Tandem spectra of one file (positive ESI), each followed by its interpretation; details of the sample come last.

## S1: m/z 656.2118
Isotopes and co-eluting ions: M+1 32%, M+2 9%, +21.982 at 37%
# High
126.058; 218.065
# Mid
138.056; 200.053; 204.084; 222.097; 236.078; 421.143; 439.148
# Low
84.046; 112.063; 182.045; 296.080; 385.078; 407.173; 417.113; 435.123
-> Ion C24H38N3O18+, likely [M+H]+ of C24H37N3O18; structure open. Elutes at 440 s.
Ranked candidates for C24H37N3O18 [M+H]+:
CC(=O)NC1C(OC2C(C(=O)O)OC(OC3C(O)C(CO)OC(O)C3NC(C)=O)C(NC(C)=O)C2O)OC(C(=O)O)C(O)C1O (38%)
CC(=O)NC1C(OC2C(O)C(C(=O)O)OC(OC3C(O)C(CO)OC(O)C3NC(C)=O)C2NC(C)=O)OC(C(=O)O)C(O)C1O (20%)
other (42%)
Assigned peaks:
236.078 C8H14NO7+
222.097 C8H16NO6+
218.065 C3H12N3O8+
204.084 C15H10N+
138.056 C7H8NO2+

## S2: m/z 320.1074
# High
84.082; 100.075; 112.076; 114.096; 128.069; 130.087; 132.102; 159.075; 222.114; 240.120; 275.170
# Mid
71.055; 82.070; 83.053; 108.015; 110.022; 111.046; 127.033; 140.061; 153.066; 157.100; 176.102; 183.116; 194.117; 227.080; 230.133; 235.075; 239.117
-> Small ions: 111.046 C6H7O2+, 84.082 C5H10N+. Often a marker: 84.082 (lysine or pipecolate immonium); isomers are possible. Elutes at 442 s.

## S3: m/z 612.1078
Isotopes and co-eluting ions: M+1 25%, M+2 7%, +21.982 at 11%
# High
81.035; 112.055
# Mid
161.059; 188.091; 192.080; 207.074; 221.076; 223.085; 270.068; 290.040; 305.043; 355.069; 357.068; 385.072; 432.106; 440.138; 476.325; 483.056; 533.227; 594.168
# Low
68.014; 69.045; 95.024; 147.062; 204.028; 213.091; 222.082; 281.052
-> Ion formula probably C19H28N5O14P2+. Elutes at 440 s.

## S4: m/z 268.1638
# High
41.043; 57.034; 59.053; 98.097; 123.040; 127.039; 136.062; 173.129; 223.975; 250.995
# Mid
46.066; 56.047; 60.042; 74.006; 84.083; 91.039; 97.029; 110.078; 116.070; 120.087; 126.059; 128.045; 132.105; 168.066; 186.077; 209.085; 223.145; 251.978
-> Losses from the precursor: CH3NO to 223.145. Small ions: 98.097 C6H12N+, 91.039 C3H7O3+, 84.083 C5H10N+, 57.034 C3H5O+, 46.066 C2H8N+. Often a marker: 84.083 (lysine or pipecolate immonium); isomers are possible. Elutes at 444 s.

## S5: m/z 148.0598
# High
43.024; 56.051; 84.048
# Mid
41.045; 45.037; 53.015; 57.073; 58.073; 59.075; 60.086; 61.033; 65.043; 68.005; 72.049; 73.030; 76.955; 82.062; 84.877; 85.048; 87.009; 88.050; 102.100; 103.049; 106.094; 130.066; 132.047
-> Ion formula probably C5H10NO4+. Much of the strong signal is not assigned to this ion. Elutes at 444 s.

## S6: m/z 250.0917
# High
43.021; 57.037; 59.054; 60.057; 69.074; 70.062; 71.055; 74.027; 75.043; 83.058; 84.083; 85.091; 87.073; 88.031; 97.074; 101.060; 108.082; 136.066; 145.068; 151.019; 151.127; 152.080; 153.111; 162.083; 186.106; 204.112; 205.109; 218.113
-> Ion formula C10H12N5O3+; adduct and structure open. May be an in-source fragment. Much of the strong signal is not assigned to this ion. Elutes at 445 s.

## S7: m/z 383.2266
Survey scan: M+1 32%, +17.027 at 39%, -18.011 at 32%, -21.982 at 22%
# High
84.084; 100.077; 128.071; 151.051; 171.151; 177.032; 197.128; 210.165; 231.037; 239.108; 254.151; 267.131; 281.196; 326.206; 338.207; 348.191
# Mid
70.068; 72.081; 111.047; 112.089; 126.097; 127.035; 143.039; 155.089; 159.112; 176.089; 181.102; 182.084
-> Losses from the precursor: CH3NO to 338.207. Small ions: 72.081 C4H10N+. Elutes at 444 s.

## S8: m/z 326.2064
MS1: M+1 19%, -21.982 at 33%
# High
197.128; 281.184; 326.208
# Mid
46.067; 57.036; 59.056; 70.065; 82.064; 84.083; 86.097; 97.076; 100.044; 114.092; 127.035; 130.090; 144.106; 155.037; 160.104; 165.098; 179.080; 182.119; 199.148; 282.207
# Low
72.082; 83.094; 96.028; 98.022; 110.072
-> Ion formula probably C16H28N3O4+. This spectrum alone may not be enough to confirm it. Elutes at 444 s.

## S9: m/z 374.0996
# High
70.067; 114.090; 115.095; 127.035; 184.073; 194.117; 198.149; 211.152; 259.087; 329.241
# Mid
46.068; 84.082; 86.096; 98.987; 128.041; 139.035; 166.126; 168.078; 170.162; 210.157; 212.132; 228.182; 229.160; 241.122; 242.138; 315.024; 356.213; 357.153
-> Small ions: 166.126 C10H16NO+, 86.096 C5H12N+, 84.082 C5H10N+, 70.067 C4H8N+. Often a marker: 84.082 (lysine or pipecolate immonium), 70.067 (proline immonium); isomers are possible. The spectrum may be mixed. Elutes at 443 s.

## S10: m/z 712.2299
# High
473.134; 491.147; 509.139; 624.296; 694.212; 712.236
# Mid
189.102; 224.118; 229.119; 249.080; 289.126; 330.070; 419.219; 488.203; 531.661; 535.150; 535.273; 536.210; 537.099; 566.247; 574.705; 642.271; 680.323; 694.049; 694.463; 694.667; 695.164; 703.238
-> Losses from the precursor: C6H8O6 to 536.210. Elutes at 443 s.

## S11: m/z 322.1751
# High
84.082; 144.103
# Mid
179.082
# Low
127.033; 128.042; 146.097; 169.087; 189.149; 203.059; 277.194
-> Small ions: 84.082 C5H10N+. Often a marker: 84.082 (lysine or pipecolate immonium); isomers are possible. Tentative formulas, best first: C16H24N3O4+ (score 0.24, explains 65%). Elutes at 444 s.

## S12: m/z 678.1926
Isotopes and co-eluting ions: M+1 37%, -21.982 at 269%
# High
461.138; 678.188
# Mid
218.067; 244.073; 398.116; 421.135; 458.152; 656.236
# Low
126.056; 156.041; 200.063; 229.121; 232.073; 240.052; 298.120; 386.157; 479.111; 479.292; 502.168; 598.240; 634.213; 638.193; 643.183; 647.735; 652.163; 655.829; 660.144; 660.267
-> Losses from the precursor: CO2 to 634.213, C6H8O6 to 502.168. Elutes at 440 s.

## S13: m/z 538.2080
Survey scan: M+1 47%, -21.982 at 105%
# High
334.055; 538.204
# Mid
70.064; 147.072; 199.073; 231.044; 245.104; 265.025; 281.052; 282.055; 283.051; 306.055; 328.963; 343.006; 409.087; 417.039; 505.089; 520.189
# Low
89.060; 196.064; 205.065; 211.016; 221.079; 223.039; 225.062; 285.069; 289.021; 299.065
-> Small ions: 89.060 C4H9O2+, 70.064 C4H8N+. Elutes at 440 s.

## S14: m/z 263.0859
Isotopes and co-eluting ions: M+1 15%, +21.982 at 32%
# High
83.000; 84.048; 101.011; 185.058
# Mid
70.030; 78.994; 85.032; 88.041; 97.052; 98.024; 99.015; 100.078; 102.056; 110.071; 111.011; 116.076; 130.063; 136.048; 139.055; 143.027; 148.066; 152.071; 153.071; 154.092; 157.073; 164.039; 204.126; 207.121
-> Small ions: 102.056 C4H8NO2+, 88.041 C3H6NO2+, 70.030 C3H4NO+. Elutes at 440 s.

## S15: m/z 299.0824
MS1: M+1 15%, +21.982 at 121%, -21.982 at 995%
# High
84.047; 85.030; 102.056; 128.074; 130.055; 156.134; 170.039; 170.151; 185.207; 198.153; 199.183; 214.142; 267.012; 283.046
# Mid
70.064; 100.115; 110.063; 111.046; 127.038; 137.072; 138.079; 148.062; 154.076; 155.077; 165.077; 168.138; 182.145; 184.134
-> Ion formula C10H16N2NaO7+; adduct and structure open. This ion alone may not settle the call. Much of the strong signal is not assigned to this ion. Elutes at 444 s.

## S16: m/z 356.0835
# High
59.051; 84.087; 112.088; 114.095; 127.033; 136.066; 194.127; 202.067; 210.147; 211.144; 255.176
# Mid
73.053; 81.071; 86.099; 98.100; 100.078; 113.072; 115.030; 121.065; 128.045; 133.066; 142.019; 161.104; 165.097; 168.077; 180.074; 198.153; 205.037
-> Small ions: 113.072 C5H9N2O+, 86.099 C5H12N+, 81.071 C6H9+, 59.051 C3H7O+. Often a marker: 86.099 (leucine or isoleucine immonium); isomers are possible. The spectrum may be mixed. Elutes at 443 s.

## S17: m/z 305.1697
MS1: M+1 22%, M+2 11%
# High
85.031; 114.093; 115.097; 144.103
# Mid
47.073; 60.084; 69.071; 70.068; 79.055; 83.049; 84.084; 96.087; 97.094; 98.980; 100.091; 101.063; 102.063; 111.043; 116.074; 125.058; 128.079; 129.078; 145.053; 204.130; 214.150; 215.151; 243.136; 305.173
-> Small ions: 114.093 C6H12NO+, 79.055 C6H7+, 69.071 C5H9+. Elutes at 441 s.

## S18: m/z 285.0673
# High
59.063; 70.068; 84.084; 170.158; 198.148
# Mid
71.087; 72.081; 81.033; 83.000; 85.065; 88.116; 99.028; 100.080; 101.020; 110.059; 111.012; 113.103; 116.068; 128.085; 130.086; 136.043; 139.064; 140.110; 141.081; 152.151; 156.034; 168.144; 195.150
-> Small ions: 72.081 C4H10N+, 71.087 C5H11+. The spectrum may be mixed. Elutes at 440 s.

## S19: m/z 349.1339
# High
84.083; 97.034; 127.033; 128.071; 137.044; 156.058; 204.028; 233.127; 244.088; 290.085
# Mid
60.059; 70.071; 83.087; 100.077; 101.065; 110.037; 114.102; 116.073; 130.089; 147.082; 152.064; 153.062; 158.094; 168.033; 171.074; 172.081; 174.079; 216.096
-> Small ions: 130.089 C6H12NO2+, 116.073 C5H10NO2+, 114.102 C5H12N3+, 84.083 C5H10N+, 83.087 C6H11+. Often a marker: 84.083 (lysine or pipecolate immonium); isomers are possible. Elutes at 441 s.

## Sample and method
Organism or sample type: Haliotis discus hannai
Instrument: ABI Sciex 5600 TripleTOF
Run details: material: hepatopancreas; method: positive ion mode, HILIC; treatment: 31 °C acute heat for 3 hours; acclimation: 30 °C for 62 days; heat exposure: group H exposure to 31°C for 3hours; chromatography: HILIC; Acquity UPLC BEH Amide (100 x 2.1mm, 1.7µm)
Study: Metabolomics Adaptation of Juvenile Pacific Abalone Haliotis discus hannai to Heat Stress
Accession: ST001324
